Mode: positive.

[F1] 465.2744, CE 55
55.0551 3
81.0706 3
93.0705 2
95.0861 3
178.0779 47 C14H10+•
179.0859 100 C14H11+
180.0891 20
304.8791 7
Which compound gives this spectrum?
Best ion formula, uncertain: C28H37N2O4+. Class: Fluorenes. Elutes at 11.4 min.

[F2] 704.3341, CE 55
84.0815 28 C5H10N+
86.0971 5 C5H12N+
127.0868 3
128.0708 2
129.1026 2
178.0779 46 C14H10+•
179.0858 100 C14H11+
180.0890 8
304.8706 3
What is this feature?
Best ion formula, uncertain: C42H46N3O7+. Class: Carboxylic acids and derivatives. Elutes at 11.4 min.

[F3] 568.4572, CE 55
57.0707 17 C4H9+
62.0609 5 C2H8NO+
67.0550 10 C5H7+
71.0863 8 C5H11+
79.0550 6 C6H7+
81.0706 51 C6H9+
84.0814 33 C5H10N+
95.0861 13 C7H11+
102.0918 100 C5H12NO+
123.1171 26 C9H15+
128.1072 8 C7H14NO+
311.2945 97
312.2978 10
368.3526 10
What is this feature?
Ion C33H62NO6+, likely [M+H]+ of C33H61NO6; structure open. Elutes at 11.4 min.
Candidates for C33H61NO6 [M+H]+, with the chance of each: CCCCCCCCCCCCCCCCCC(=O)OCCN1C(C)(C)CC(OC(=O)CCC(=O)O)CC1(C)C (in silico) (0.13) | other (0.87)

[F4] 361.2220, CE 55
57.0707 6 C4H9+
68.9978 14 C3HO2+
81.0705 4
87.0081 4
93.0704 2
95.0860 3
111.0080 7 C5H3O3+
129.0185 100 C5H5O4+
130.0214 2
139.0027 10
157.0132 5 C6H5O5+
178.0776 4
179.0853 5
304.8665 3
Which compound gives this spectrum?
Likely Tributyl citrate, CCCCOC(=O)CC(O)(CC(=O)OCCCC)C(=O)OCCCC or a close isomer (C18H32O7, [M+H]+). Class: Carboxylic acids and derivatives. Elutes at 11.4 min.
Candidates for C18H32O7 [M+H]+, with the chance of each: Tributyl citrate, CCCCOC(=O)CC(O)(CC(=O)OCCCC)C(=O)OCCCC (0.37) | dibutyl 2-(1-butylperoxyethenyl)-2-hydroxybutanedioate, C=C(OOCCCC)C(O)(CC(=O)OCCCC)C(=O)OCCCC (0.08) | tris(2-methylpropyl) 2-hydroxypropane-1,2,3-tricarboxylate, CC(C)COC(=O)CC(O)(CC(=O)OCC(C)C)C(=O)OCC(C)C (0.04) | other (0.51)

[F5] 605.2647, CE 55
84.0814 15 C5H10N+
98.0970 5 C6H12N+
130.0865 3
178.0779 54 C14H10+•
179.0857 100 C14H11+
180.0889 8
304.8764 3
What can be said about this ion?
[M+H]+ of C37H36N2O6; a weak lead is CN(C(=O)OCC1c2ccccc2-c2ccccc21)C(CCCCNC(=O)OCC1c2ccccc2-c2ccccc21)C(=O)O or something close to it. Class: Fluorenes. Elutes at 11.4 min.
Candidates for C37H36N2O6 [M+H]+, with the chance of each: CN(C(=O)OCC1c2ccccc2-c2ccccc21)C(CCCCNC(=O)OCC1c2ccccc2-c2ccccc21)C(=O)O (0.41) | CN(CCCCC(NC(=O)OCC1c2ccccc2-c2ccccc21)C(=O)O)C(=O)OCC1c2ccccc2-c2ccccc21 (in silico) (0.04) | other (0.55)

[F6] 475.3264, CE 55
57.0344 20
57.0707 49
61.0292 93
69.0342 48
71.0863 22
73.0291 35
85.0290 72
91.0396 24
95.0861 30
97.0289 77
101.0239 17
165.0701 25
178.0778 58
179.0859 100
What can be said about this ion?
Candidate ion formulas, none certain: C25H47O8+, score 0.75. If right, neutral C25H46O8, [M+H]+. Assuming C25H47O8+: assigned ions: 179.0859 C14H11+, 165.0701 C13H9+, 101.0239 C4H5O3+, 97.0289 C5H5O2+, 95.0861 C7H11+, 91.0396 C3H7O3+, 85.0290 C4H5O2+, 73.0291 C3H5O2+, 71.0863 C5H11+, 69.0342 C4H5O+, 61.0292 C2H5O2+, 57.0707 C4H9+, 57.0344 C3H5O+. Elutes at 11.4 min.

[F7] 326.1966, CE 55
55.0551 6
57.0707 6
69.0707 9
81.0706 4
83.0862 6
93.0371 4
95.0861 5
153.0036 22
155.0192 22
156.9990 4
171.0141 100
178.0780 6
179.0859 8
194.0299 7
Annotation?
Small ions: 95.0861 C7H11+, 83.0862 C6H11+, 69.0707 C5H9+. Elutes at 11.4 min.

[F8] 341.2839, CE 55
67.0550 36 C5H7+
81.0705 53 C6H9+
93.0704 37 C7H9+
95.0861 52 C7H11+
105.0703 34 C8H9+
107.0859 43 C8H11+
109.1016 38 C8H13+
119.0858 37 C9H11+
121.1015 43 C9H13+
133.1015 34 C10H13+
145.1012 38 C11H13+
159.1169 44 C12H15+
326.1091 62
339.1170 100
What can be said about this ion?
The ion is C24H37O+. Elutes at 11.4 min.

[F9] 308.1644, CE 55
55.0551 10 C4H7+
56.9656 8
67.0550 10 C5H7+
69.0707 11 C5H9+
81.0705 13 C6H9+
83.0862 10 C6H11+
95.0861 13 C7H11+
130.0867 19 C6H12NO2+
149.0124 11
178.0779 70 C14H10+•
179.0858 100 C14H11+
180.0889 14
304.8635 9
304.8839 7
What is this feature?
Ion C20H22NO2+, likely [M+H]+ of C20H21NO2; structure open. Class: Fluorenes. Elutes at 11.4 min.
Candidates for C20H21NO2 [M+H]+, with the chance of each: 9H-fluoren-9-ylmethyl 2-methylpyrrolidine-1-carboxylate, CC1CCCN1C(=O)OCC1c2ccccc2-c2ccccc21 (0.05) | 9H-fluoren-9-ylmethyl piperidine-1-carboxylate, O=C(OCC1c2ccccc2-c2ccccc21)N1CCCCC1 (0.05) | other (0.90)

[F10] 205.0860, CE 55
57.0707 4 C4H9+
65.0394 9 C5H5+
93.0341 4 C6H5O+
111.0445 4
121.0288 26 C7H5O2+
121.0398 5
149.0235 100 C8H5O3+
150.0269 4
Best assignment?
Likely Monobutyl phthalate, CCCCOC(=O)c1ccccc1C(=O)O (C12H14O4, [M+H-H2O]+). Class: Benzene and substituted derivatives. Elutes at 11.5 min.
Candidates for C12H14O4 [M+H-H2O]+, with the chance of each: Monobutyl phthalate, CCCCOC(=O)c1ccccc1C(=O)O (0.71) | other (0.29)

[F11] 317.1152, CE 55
57.0344 41 C3H5O+
57.0707 79 C4H9+
58.0741 53
69.0705 26 C5H9+
72.0897 31
81.0342 30 C5H5O+
81.0706 40 C6H9+
95.0861 27 C7H11+
98.9846 100 C2H4KO2+
109.0287 34 C6H5O2+
166.9792 32
178.0784 39 C14H10+•
179.0858 87 C14H11+
209.2416 25
What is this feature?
[M+K]+ of C16H22O4; a weak lead is Dibutyl phthalate, CCCCOC(=O)c1ccccc1C(=O)OCCCC or something close to it. Class: Benzene and substituted derivatives. Another ion of the same compound would help confirm this. Elutes at 11.5 min.

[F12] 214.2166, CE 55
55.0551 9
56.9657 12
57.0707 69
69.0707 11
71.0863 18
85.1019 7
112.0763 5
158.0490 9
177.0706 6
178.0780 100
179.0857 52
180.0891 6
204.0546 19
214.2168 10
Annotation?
Best ion formula, uncertain: C13H28NO+. The call may need more than this one scan. Much of the strong signal is not assigned to this ion. Elutes at 11.5 min.

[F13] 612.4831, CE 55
57.0707 19 C4H9+
67.0549 8 C5H7+
79.0549 7 C6H7+
81.0706 46 C6H9+
84.0814 35 C5H10N+
95.0861 14 C7H11+
101.0238 10 C4H5O3+
102.0918 100 C5H12NO+
123.1172 18 C9H15+
178.0779 23 C14H10+•
179.0859 33 C14H11+
204.1778 10
311.2946 92
312.2985 8
Annotation?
Best ion formula, uncertain: C35H66NO7+. Elutes at 11.5 min.

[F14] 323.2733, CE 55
67.0551 31 C5H7+
81.0706 68 C6H9+
93.0704 40 C7H9+
95.0861 51 C7H11+
105.0704 44 C8H9+
107.0859 37 C8H11+
109.1017 46 C8H13+
119.0858 35 C9H11+
133.1014 34 C10H13+
145.1014 29 C11H13+
157.1016 34 C12H13+
159.1169 36 C12H15+
178.0780 85
179.0861 100
What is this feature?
Best ion formula, uncertain: C24H35+. Another ion of the same compound would help confirm this. Elutes at 11.5 min.

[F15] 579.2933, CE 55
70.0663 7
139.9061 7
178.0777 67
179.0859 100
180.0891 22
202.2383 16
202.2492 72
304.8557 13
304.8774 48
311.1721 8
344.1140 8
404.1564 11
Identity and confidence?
The ion is C32H44NaO8+. Another ion of the same compound would help confirm this. Elutes at 11.5 min.

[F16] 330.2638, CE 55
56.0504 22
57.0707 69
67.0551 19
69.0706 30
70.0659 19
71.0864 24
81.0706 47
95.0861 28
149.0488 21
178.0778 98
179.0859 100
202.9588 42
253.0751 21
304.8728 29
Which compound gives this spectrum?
Best ion formula, uncertain: C18H36NO4+. The call may need more than this one scan. Elutes at 11.5 min.

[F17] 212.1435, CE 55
56.9656 3
92.0501 16 C6H6N+
93.0579 11 C6H7N+•
120.0811 100 C8H10N+
121.0844 4
134.0967 5 C9H12N+
135.1044 19 C9H13N+•
165.0702 10
169.0888 18 C12H11N+•
170.0967 43 C12H12N+
178.0779 16
179.0862 7
183.0808 3
212.1435 97 C15H18N+ (precursor)
What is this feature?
Tentatively N-phenyl-4-propan-2-ylaniline, CC(C)c1ccc(Nc2ccccc2)cc1 (C15H17N, [M+H]+). Class: Benzene and substituted derivatives. Elutes at 11.5 min.
Candidates for C15H17N [M+H]+, with the chance of each: N-phenyl-4-propan-2-ylaniline, CC(C)c1ccc(Nc2ccccc2)cc1 (0.66) | other (0.34)

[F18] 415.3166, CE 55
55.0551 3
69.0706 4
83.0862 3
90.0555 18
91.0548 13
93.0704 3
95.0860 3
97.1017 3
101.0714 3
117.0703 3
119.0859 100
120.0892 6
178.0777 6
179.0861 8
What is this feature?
Candidate ion formulas, none certain: C22H43N2O5+, score 0.76. If right, neutral C22H42N2O5, [M+H]+. Assuming C22H43N2O5+: peaks explained: 179.0861 C14H11+, 119.0859 C9H11+, 91.0548 C7H7+, 90.0555 C3H8NO2+, 69.0706 C5H9+. Elutes at 11.5 min.

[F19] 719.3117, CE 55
91.0549 4 C7H7+
93.0705 7 C7H9+
95.0497 2
103.0547 6 C8H7+
121.0651 41 C8H9O+
165.0703 3
177.0702 2
178.0779 72 C14H10+•
179.0858 100 C14H11+
180.0892 6
Best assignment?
Best ion formula, uncertain: C46H43N2O6+. Elutes at 11.5 min.
Candidates for C23H21NO3 [2M+H]+, with the chance of each: 9H-fluoren-9-ylmethyl N-[2-(4-hydroxyphenyl)ethyl]carbamate, O=C(NCCc1ccc(O)cc1)OCC1c2ccccc2-c2ccccc21 (in silico) (0.19) | other (0.81)

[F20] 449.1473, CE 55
57.0707 10 C4H9+
105.0340 7 C7H5O+
125.0711 7 C6H9N2O+
149.0236 9 C8H5O3+
165.0703 11 C13H9+
178.0780 45 C14H10+•
179.0858 100 C14H11+
180.0890 10
187.0756 7 C12H11O2+
193.0649 10 C14H9O+
211.0754 9 C14H11O2+
225.0912 39 C15H13O2+
253.0748 9 C16H10N2Na+
271.0852 6 C16H12N2NaO+
Which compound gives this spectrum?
Likely O=C(NC(Cc1c[nH]c2ccccc12)C(=O)O)OCC1c2ccccc2-c2ccccc21 (C26H22N2O4, [M+Na]+). Another ion of the same compound would help confirm this. Elutes at 11.6 min.

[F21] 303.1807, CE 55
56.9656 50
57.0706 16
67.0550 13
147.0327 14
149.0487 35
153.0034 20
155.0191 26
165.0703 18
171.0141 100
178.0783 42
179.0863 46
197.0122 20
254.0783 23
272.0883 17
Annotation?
Small ions: 67.0550 C5H7+, 57.0706 C4H9+. Elutes at 11.6 min.

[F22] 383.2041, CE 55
69.0708 12 C5H9+
81.0706 19 C6H9+
95.0860 7 C7H11+
118.0654 7
144.0807 20
151.9252 7
156.0809 18
165.0701 8 C13H9+
178.0778 60 C14H10+•
179.0859 100 C14H11+
180.0896 9
304.8620 14
304.8819 11
318.8169 7
What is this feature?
Likely Tributyl citrate, CCCCOC(=O)CC(O)(CC(=O)OCCCC)C(=O)OCCCC (C18H32O7, [M+Na]+). Another ion of the same compound would help confirm this. Elutes at 11.6 min.

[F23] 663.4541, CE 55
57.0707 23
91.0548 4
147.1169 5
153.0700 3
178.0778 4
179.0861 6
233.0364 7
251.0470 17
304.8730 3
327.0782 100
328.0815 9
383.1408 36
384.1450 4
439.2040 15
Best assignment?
Ion C42H64O4P+, likely [M+H]+ of C42H63O4P; structure open. Elutes at 11.6 min.

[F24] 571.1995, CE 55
57.0707 4 C4H9+
67.0550 4
81.0706 11 C6H9+
82.0740 3
84.0815 7 C5H10N+
102.0919 21 C5H12NO+
103.0952 6
123.1171 4 C9H15+
178.0780 75 C14H10+•
179.0863 100 C14H11+
180.0891 33
311.2947 6
312.2978 10
313.3012 10
What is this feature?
Ion C34H32KN2O4+, likely [M+K]+ of C34H32N2O4; structure open. Another ion of the same compound would help confirm this. Elutes at 11.6 min.

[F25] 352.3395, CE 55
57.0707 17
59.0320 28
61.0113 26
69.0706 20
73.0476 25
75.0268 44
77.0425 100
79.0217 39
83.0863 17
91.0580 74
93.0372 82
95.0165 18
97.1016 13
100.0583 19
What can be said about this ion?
Small ions: 97.1016 C7H13+, 83.0863 C6H11+, 69.0706 C5H9+. Elutes at 11.6 min.

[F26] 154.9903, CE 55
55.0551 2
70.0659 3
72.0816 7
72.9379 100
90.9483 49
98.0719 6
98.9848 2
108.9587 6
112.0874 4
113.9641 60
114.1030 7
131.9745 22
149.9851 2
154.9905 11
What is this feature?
Probably not a sample metabolite as such: iron adduct ion, FeC4H7N2O+. Elutes at 11.7 min.

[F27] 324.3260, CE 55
55.0551 55 C4H7+
57.0708 88 C4H9+
67.0550 78 C5H7+
69.0707 100 C5H9+
71.0864 38 C5H11+
81.0706 76 C6H9+
83.0863 54 C6H11+
93.0706 37 C7H9+
95.0861 52 C7H11+
97.1016 38 C7H13+
178.0779 32
179.0859 63
202.2438 70
304.8792 37
Annotation?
A weak lead: FA 21:1 amide, C21H41NO, [M+H]+. Elutes at 11.7 min.

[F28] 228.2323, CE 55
55.0551 12 C4H7+
57.0707 53 C4H9+
60.0453 42 C2H6NO+
67.0550 16 C5H7+
69.0706 14 C5H9+
71.0863 23 C5H11+
74.0608 15 C3H8NO+
81.0706 12 C6H9+
83.0863 6 C6H11+
88.0764 48 C4H10NO+
95.0860 12 C7H11+
102.0920 25 C5H12NO+
116.1075 8 C6H14NO+
228.2326 100 C14H30NO+ (precursor)
Best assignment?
Likely Tetradecanamide, CCCCCCCCCCCCCC(N)=O or a close isomer (C14H29NO, [M+H]+). Class: Fatty Acyls. Elutes at 11.7 min.
Candidates for C14H29NO [M+H]+, with the chance of each: Tetradecanamide, CCCCCCCCCCCCCC(N)=O (0.89) | other (0.11)

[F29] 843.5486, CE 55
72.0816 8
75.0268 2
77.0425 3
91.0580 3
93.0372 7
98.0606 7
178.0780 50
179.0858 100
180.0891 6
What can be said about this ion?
Small ions: 98.0606 C5H8NO+, 72.0816 C4H10N+. Elutes at 11.7 min.

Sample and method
Organism: Bacteroides fragilis
Instrument: Thermo Q-Exactive HF
Method: Fmoc-derivatization-LC-HRMS
Material: microbial cells
Treatment: 13C-labelled inulin tracer
Time: 24 h
Strain: ATCC 25285
Title: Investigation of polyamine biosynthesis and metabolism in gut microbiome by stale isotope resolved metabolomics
